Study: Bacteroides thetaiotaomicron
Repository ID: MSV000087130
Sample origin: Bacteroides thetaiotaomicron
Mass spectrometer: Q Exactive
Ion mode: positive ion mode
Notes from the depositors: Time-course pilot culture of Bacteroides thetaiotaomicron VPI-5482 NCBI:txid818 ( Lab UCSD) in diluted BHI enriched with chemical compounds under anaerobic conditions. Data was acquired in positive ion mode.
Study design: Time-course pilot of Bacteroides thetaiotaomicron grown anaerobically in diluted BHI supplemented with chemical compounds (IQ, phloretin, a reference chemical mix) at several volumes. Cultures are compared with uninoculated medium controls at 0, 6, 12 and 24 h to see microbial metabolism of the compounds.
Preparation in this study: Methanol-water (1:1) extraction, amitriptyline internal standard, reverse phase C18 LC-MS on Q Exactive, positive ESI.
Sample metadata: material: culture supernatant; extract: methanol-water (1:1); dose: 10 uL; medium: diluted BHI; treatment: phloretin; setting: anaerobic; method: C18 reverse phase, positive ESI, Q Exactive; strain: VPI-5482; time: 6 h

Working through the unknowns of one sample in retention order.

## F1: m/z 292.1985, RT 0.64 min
70.065   301 C4H8N+; 72.081   139 C4H10N+; 84.081   400 C5H10N+; 86.097   125 C5H12N+; 110.071   131 C5H8N3+; 118.086   999 C5H12NO2+; 129.102   165 C6H13N2O+; 156.077   126 C6H10N3O2+; 175.119   541 C6H15N4O2+; 176.066   263 C5H10N3O4+
ID: Best ion formula, uncertain: C11H26N5O4+. Another ion of the same compound would help confirm this. Estimated probability 0.53.

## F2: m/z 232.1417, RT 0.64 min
60.056   160; 70.065   492 C4H8N+; 72.081   404 C4H10N+; 116.071   129 C5H10NO2+; 129.102   401 C6H13N2O+; 133.061   148 C4H9N2O3+ (C4H9N3 lost); 158.093   146 C6H12N3O2+ (C2H6N2O lost); 173.092   191 C7H13N2O3+ (CH5N3 lost); 215.115   225 C8H15N4O3+ (NH3 lost); 232.141   999 precursor
ID: [M+H]+ of C8H17N5O3; a weak lead is Gly-Arg, N=C(N)NCCCC(NC(=O)CN)C(=O)O or something close to it. Class: Carboxylic acids and derivatives. Estimated probability 0.62.
Chance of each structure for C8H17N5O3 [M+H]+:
- Gly-Arg, N=C(N)NCCCC(NC(=O)CN)C(=O)O, p=62%
- Arginylglycine, N=C(N)NCCCC(N)C(=O)NCC(=O)O, p=3%
- not listed, p=35%

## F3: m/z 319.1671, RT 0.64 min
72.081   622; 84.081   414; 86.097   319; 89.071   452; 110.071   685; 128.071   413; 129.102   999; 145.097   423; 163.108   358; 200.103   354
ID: Small ions: 163.108 C6H15N2O3+, 145.097 C6H13N2O2+, 129.102 C6H13N2O+, 128.071 C6H10NO2+, 110.071 C5H8N3+, 89.071 C3H9N2O+, 86.097 C5H12N+, 84.081 C5H10N+, 72.081 C4H10N+. Commonly read as 110.071 (histidine immonium), 86.097 (leucine or isoleucine immonium), 84.081 (lysine or pipecolate immonium), though other structures fit.
